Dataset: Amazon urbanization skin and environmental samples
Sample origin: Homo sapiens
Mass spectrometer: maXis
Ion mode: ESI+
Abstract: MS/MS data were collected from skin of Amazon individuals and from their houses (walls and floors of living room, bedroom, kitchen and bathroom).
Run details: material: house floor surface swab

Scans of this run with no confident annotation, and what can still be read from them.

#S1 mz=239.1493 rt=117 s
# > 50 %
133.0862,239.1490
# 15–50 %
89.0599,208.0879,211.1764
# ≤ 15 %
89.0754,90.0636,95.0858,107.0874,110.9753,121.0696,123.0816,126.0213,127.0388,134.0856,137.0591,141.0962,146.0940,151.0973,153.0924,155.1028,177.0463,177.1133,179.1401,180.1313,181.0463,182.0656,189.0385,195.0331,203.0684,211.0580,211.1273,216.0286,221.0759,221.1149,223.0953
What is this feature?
Best ion formula, uncertain: C10H23O6+.

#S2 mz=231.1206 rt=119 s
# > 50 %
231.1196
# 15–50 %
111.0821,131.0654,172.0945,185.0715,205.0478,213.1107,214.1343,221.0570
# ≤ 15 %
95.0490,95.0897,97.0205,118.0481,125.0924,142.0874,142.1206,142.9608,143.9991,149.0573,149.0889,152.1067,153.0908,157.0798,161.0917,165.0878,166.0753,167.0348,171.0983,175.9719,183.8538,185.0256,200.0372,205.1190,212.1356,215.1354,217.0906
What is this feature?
Precursor loses H2O to 213.1107, C2H4O2 to 171.0983. Low-mass fragments fit 161.0917 C6H13N2O3+. Formula: undetermined. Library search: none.

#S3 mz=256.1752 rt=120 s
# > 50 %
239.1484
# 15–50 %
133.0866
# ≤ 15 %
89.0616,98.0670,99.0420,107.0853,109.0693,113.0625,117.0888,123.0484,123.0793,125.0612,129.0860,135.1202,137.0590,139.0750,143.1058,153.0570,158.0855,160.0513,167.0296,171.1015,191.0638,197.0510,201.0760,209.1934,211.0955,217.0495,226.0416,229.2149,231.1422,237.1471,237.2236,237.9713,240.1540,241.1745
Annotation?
Precursor loses NH3 to 239.1484. Formula: undetermined. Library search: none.

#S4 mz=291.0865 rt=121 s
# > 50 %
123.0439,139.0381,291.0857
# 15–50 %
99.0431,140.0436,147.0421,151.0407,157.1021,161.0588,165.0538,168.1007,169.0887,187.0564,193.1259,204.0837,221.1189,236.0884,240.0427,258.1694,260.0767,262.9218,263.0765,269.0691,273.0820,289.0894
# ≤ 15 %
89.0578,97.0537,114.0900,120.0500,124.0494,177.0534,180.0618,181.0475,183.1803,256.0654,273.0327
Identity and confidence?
C15H15O6+; most likely C15H14O6 as [M+H]+. No structure assigned.

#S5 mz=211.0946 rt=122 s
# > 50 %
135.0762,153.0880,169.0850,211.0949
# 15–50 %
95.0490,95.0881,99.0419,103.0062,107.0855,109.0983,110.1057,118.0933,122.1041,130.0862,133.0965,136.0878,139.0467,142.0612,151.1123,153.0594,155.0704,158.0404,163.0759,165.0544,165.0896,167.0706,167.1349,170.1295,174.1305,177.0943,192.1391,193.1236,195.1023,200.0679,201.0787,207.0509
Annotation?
Best ion formula, uncertain: C9H16NaO4+. Another ion of the same compound would help confirm this.

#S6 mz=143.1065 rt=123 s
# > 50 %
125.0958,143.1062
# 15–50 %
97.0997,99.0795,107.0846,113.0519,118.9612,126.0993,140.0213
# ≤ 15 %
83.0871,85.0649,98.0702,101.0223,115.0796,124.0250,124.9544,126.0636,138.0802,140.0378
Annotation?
The ion is C8H15O2+.

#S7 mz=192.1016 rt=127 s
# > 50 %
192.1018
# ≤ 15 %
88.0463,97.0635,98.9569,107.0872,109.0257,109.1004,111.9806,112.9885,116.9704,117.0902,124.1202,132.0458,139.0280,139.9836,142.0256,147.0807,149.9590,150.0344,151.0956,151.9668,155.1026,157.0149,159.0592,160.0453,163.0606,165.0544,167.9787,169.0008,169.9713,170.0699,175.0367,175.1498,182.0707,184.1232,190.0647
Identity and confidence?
Best ion formula, uncertain: C11H14NO2+.

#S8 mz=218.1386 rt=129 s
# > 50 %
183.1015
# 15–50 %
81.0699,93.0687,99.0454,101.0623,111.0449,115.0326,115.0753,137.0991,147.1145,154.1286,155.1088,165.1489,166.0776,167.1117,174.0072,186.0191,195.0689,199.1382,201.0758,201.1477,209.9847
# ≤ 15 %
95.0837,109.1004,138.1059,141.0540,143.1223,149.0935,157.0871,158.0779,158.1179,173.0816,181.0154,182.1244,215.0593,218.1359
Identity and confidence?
The ion is C10H20NO4+. Much of the strong signal is not assigned to this ion.

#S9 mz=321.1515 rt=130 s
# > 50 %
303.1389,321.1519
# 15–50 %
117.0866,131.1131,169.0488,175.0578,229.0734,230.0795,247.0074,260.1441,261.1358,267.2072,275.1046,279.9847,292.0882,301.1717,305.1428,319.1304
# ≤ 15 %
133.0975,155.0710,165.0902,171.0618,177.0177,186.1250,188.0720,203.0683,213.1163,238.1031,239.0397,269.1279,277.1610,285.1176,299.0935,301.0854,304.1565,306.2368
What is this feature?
Precursor loses CO2 to 277.1610. Low-mass fragments fit 155.0710 C8H11O3+. Formula: undetermined. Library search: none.

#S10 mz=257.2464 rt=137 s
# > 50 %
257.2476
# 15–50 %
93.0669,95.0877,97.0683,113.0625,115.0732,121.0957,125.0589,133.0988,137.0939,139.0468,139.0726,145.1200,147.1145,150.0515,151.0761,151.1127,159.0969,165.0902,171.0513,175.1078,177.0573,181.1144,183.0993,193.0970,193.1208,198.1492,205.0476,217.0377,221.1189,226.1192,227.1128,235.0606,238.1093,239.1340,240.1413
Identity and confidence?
Best ion formula, uncertain: C16H33O2+. A better scan would help confirm this. Much of the strong signal is not assigned to this ion.

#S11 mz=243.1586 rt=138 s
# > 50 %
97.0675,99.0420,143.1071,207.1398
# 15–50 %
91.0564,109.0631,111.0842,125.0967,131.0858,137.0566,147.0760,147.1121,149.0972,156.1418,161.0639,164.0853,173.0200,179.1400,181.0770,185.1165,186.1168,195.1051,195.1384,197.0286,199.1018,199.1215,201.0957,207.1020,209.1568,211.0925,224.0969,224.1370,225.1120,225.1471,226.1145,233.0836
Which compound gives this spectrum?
Best ion formula, uncertain: C13H23O4+. Much of the strong signal is not assigned to this ion.

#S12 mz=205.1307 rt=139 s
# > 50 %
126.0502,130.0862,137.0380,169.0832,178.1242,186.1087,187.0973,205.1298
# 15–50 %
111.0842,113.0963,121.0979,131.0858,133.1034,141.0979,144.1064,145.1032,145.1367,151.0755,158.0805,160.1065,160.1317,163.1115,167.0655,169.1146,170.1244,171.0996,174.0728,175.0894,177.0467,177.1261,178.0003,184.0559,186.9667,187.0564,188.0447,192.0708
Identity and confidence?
Best ion formula, uncertain: C10H18N2NaO+. This spectrum alone may not be enough to confirm it. Much of the strong signal is not assigned to this ion.

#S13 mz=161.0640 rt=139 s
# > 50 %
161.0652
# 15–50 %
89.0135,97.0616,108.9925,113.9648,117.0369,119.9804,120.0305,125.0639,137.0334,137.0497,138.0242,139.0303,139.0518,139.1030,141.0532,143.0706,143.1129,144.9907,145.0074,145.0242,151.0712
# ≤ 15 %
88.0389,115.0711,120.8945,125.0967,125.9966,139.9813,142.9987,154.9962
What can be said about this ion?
Formula: undetermined. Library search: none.

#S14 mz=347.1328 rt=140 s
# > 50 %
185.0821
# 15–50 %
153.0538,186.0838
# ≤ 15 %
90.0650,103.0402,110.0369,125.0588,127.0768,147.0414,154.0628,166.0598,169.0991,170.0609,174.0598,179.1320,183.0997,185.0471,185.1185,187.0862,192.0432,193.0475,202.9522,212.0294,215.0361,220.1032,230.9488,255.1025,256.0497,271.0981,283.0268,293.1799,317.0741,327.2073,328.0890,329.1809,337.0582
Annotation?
C15H23O9+; most likely C15H22O9 as [M+H]+. No structure assigned. Likely class: Organooxygen compounds.
Peak assignments: 125.0588: C7H9O2+; 153.0538: C8H9O3+ (C7H14O6 lost); 154.0628: C8H10O3+•; 185.0821: C9H13O4+ (C6H10O5 lost); 185.1185: C10H17O3+ (C5H6O6 lost)

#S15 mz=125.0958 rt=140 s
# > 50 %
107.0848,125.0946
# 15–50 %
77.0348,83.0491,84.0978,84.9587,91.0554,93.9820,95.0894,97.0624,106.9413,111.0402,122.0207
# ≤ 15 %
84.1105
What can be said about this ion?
C8H13O+; most likely C8H12O as [M+H]+. No structure assigned. Much of the strong signal is not assigned to this ion.

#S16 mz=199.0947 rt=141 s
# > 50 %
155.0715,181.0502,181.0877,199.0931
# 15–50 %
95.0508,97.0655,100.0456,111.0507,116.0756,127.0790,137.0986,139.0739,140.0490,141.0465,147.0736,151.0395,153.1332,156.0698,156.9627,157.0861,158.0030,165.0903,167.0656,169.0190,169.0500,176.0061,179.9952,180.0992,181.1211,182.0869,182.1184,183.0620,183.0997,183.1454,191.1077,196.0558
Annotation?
Precursor loses C2H4O2 to 139.0739. Formula: undetermined. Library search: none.
